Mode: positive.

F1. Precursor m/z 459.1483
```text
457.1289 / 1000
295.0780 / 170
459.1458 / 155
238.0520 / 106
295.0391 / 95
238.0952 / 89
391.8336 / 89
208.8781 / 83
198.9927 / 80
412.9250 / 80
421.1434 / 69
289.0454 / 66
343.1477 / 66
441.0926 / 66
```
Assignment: Candidate ion formulas, none certain: C20H28KN4O4S+ 0.70. If right, neutral C20H28N4O4S, [M+K]+. If C20H28KN4O4S+: peaks explained: 289.0454 C17H14KS+, 238.0952 C9H17KN3O2+. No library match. RT = 84 s

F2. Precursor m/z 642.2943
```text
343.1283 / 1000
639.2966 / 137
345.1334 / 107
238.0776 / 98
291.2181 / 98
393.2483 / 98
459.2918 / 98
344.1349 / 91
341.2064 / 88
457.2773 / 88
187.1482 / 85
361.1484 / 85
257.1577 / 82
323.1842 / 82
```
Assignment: Formula: undetermined. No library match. RT = 295 s

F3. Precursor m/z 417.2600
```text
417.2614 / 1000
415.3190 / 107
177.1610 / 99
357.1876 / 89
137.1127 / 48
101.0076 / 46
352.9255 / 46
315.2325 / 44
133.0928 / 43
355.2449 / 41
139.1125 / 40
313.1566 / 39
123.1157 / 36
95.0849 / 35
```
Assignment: Low-mass fragments fit 139.1125 C9H15O+, 95.0849 C7H11+. Formula: undetermined. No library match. RT = 345 s

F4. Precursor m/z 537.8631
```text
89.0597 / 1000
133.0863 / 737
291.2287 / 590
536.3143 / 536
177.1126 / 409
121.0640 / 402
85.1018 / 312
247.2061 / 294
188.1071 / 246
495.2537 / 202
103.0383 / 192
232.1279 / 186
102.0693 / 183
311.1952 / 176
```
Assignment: Low-mass fragments fit 103.0383 C4H7O3+, 89.0597 C4H9O2+, 85.1018 C6H13+. Possible markers: 89.0597 (polyethylene glycol unit). Formula: undetermined. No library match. RT = 375 s

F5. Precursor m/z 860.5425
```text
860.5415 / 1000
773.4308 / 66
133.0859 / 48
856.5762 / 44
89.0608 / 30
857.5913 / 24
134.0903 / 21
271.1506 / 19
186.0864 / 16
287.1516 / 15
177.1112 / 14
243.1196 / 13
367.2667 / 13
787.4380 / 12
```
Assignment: Tentatively CCCCCCCCCc1ccc(OCCOCCOCCOCCOCCOCCOCCOCCOCCOCCOCCOCCOCCOCCO)cc1 (C43H80O15, [M+Na]+). The selected precursor is its M+1 isotope peak. RT = 378 s

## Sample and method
Species: Homo sapiens
Instrument: maXis impact HD
Preparation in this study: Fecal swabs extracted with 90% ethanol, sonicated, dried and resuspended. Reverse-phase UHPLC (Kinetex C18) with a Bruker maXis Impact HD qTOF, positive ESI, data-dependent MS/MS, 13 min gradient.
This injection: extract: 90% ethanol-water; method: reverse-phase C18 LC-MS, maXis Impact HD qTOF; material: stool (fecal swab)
Study: American Gut Phase 1 - Metabolomics
